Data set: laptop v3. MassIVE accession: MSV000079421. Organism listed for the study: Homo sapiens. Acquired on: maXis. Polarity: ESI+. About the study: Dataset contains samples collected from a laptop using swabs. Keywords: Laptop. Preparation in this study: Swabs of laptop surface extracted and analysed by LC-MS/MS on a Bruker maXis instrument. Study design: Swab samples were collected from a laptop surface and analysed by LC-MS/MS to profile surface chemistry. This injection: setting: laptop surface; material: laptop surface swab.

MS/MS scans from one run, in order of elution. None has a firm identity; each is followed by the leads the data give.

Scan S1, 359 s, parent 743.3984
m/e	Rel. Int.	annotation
97.0996	7
98.9821	5
109.1054	5
125.0971	11
126.0990	3
133.1062	4
171.1017	25	C9H15O3+
227.1292	18	C12H19O4+
239.2375	6	C16H31O+
245.1366	4
313.2728	13	C19H37O3+
314.2800	3
333.1480	4
403.2832	10	C25H39O4+
419.2254	3
483.3679	100	C28H51O6+
484.3708	37
485.3736	8
740.4417	3
741.4323	3
741.4477	3
-> A weak lead: PI 25:1;O2, C34H63O15P, [M+H]+. (p = 0.64)

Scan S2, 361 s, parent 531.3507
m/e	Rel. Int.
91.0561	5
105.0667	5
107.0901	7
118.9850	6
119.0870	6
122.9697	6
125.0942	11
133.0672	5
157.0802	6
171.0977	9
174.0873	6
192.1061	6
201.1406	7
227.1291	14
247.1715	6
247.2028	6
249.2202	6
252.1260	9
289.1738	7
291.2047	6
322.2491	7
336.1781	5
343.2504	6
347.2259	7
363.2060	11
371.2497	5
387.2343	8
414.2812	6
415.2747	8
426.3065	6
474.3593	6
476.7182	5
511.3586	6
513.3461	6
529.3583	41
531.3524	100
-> Ion formula probably C28H51O9+. The call may need more than this one scan.

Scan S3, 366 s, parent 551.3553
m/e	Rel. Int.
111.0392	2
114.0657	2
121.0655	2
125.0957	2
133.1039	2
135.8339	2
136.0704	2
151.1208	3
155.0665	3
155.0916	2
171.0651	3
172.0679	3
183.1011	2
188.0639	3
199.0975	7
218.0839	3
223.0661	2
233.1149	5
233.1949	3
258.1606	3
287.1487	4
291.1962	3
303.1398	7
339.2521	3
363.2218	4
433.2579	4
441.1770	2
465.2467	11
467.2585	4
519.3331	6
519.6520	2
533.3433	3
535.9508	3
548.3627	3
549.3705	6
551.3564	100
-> Tentative formulas, best first: C27H47N6O6+ (80% of fragment height). Losses from the precursor: H2O to 533.3433. By mass alone: 121.0655 C8H9O+, 114.0657 C4H8N3O+.

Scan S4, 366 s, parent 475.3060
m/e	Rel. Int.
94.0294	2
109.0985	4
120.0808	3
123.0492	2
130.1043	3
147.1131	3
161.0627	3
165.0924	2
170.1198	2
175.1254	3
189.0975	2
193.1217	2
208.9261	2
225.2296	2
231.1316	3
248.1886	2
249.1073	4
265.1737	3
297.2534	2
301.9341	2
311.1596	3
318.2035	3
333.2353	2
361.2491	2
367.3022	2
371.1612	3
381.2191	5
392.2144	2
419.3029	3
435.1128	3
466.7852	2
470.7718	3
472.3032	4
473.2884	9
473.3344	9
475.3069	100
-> By mass alone: 120.0808 C8H10N+, 94.0294 C5H4NO+. Commonly read as 120.0808 (phenylalanine immonium), though other structures fit.

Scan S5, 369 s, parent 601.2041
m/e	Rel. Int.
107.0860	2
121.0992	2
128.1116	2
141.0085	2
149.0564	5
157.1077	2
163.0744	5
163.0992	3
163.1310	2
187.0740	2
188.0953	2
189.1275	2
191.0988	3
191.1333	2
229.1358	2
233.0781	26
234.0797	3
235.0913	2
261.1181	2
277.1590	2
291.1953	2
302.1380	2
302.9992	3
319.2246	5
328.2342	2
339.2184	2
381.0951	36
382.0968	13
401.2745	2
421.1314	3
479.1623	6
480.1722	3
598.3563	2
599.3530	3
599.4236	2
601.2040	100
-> By mass alone: 157.1077 C6H13N4O+, 107.0860 C8H11+.

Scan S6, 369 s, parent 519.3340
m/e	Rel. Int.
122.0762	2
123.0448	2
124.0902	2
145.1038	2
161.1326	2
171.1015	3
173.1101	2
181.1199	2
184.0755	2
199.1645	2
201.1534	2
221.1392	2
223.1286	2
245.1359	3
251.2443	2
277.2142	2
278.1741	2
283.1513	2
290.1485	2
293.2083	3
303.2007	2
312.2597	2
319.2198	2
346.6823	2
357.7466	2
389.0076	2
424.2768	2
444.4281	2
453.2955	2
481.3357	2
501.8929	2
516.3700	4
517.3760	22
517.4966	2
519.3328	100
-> By mass alone: 161.1326 C12H17+, 123.0448 C7H7O2+.

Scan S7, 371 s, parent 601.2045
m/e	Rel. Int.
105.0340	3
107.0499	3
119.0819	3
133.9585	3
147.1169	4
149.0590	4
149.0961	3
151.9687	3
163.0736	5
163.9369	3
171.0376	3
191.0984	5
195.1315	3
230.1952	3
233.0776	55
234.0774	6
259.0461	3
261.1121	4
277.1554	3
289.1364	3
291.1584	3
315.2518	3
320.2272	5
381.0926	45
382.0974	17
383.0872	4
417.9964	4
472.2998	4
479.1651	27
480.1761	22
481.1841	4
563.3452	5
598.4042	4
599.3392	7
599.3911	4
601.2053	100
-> By mass alone: 147.1169 C11H15+, 107.0499 C7H7O+.

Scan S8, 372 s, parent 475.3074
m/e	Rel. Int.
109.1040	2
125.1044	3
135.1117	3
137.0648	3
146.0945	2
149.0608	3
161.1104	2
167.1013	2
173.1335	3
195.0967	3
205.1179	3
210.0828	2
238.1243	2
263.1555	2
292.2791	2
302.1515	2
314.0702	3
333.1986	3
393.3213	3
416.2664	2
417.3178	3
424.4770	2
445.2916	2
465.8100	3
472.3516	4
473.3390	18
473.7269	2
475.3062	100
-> By mass alone: 173.1335 C13H17+, 135.1117 C5H15N2O2+.

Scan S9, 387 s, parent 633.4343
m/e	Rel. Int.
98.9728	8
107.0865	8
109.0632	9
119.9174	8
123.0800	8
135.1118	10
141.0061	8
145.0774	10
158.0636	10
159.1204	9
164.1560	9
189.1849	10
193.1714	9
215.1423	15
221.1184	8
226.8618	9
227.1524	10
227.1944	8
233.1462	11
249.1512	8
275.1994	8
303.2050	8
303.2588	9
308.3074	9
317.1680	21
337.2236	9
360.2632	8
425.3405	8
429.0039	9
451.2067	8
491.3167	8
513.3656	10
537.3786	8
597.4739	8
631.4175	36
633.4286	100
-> By mass alone: 135.1118 C5H15N2O2+, 107.0865 C8H11+.

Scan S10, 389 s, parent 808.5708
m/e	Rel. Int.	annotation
100.0857	6
109.1018	7	C8H13+
121.1047	6
124.9985	12
125.0979	7
132.0918	6
171.1015	8	C9H15O3+
184.0724	100	C5H15NO4P+
185.0749	9
224.2280	6
243.1707	6
264.1113	7
313.2742	8	C19H37O3+
323.1635	6
329.2579	6
338.2667	7	C20H36NO3+
346.2048	6
349.1523	9
375.2236	6
381.2345	6
405.2531	6	C24H38O3P+
469.3490	9
479.3005	6
483.2308	6
503.3297	11
533.3437	6	C24H54O10P+
650.4554	12
689.4731	6	C37H70O9P+
690.4782	6
693.4299	7	C35H66O11P+
749.4726	6
773.5468	7
791.5445	9	C42H80O11P+
805.4799	8
805.5442	12
806.5467	12
-> [M+H]+ of C42H82NO11P; a weak lead is CCCCCCCCCCCCCCCC(=O)OCC(COP(=O)([O-])OCC[N+](C)(C)C)OC(=O)CCCCCCCC1OOC(CCCCCCCC)O1 or something close to it. (p = 0.51).
Possible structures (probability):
CCCCCCCCCCCCCCCC(=O)OCC(COP(=O)([O-])OCC[N+](C)(C)C)OC(=O)CCCCCCCC1OOC(CCCCCCCC)O1 as [M+H]+: 0.51
CCCCCCCCCCCCCCCC(=O)OCC(COP(=O)(O)OCC[N+](C)(C)C)OC(=O)CCCCCCCC1OOOC1CCCCCCCC as [M]+: 0.05
not listed: 0.44

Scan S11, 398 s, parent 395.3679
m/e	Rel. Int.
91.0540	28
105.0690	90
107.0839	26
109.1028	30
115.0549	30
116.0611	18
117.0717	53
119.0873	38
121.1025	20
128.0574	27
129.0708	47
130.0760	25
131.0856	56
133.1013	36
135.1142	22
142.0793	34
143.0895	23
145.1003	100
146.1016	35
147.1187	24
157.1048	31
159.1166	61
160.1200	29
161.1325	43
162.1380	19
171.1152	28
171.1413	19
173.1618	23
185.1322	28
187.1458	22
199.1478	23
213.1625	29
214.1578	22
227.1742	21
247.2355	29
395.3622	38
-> C29H47+; most likely C29H50O2 as [M+H-2H2O]+. No structure assigned.

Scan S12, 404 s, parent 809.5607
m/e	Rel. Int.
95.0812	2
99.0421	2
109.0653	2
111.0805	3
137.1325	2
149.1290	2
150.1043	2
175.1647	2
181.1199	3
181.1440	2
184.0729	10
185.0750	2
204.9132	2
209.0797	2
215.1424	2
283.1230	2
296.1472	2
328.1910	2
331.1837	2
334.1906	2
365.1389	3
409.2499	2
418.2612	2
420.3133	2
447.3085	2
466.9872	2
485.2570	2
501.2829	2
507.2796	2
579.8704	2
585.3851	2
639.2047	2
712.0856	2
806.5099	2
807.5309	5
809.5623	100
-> By mass alone: 137.1325 C10H17+, 109.0653 C7H9O+.

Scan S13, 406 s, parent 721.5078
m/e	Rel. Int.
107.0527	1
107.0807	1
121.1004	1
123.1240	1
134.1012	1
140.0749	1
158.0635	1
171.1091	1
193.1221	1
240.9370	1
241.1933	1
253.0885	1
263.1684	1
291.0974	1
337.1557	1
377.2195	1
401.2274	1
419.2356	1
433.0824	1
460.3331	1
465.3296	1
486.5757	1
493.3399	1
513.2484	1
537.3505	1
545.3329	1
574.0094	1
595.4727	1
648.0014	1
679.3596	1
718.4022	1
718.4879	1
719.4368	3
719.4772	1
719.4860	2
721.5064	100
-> By mass alone: 121.1004 C9H13+, 107.0807 C3H11N2O2+.

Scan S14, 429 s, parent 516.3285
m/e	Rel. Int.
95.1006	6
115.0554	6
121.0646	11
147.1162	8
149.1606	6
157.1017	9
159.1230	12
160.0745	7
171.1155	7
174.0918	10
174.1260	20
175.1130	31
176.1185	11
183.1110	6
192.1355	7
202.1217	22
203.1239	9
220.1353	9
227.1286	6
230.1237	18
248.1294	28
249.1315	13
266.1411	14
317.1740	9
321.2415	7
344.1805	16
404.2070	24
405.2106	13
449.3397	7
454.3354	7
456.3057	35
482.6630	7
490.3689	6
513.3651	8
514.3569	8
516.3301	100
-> Ion formula probably C28H47NNaO6+. This scan alone may not settle the call.

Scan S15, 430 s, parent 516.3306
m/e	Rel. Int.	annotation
107.0849	8	C8H11+
108.0956	6
111.0490	6
119.0453	15
124.8312	6
125.0601	7	C7H9O2+
133.0638	8	C9H9O+
135.1141	8
157.0988	11
174.1276	19	C12H16N+
175.1121	27	C12H15O+
176.1094	9
188.1062	7	C12H14NO+
190.1215	9	C12H16NO+
192.1410	6
193.1175	6
202.1237	37	C13H16NO+
203.1335	10
220.1300	16	C11H19NNaO2+
221.1333	7
230.1191	12
248.1279	57	C14H18NO3+
249.1346	24	C11H21O6+
258.2505	9
266.1365	7	C12H21NNaO4+
283.2634	6	C18H35O2+
344.1850	30	C18H27NNaO4+
400.2390	9
404.2058	30	C20H31NNaO6+
405.2086	12
456.3111	35
457.3160	10
478.3304	6	C28H46O6+•
496.3843	6
513.3450	15
516.3304	100	C28H47NNaO6+ precursor
-> C28H47NNaO6+; most likely C28H47NO6 as [M+Na]+. No structure assigned. This scan alone may not settle the call. (p = 0.83)
